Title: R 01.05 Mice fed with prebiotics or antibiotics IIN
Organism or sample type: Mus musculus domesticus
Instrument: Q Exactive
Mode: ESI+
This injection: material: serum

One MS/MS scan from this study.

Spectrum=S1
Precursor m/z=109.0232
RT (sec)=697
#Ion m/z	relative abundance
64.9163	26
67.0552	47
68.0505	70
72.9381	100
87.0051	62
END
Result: Likely inorganic or metal-containing ion. A better scan would help confirm this. Confidence 0.78.
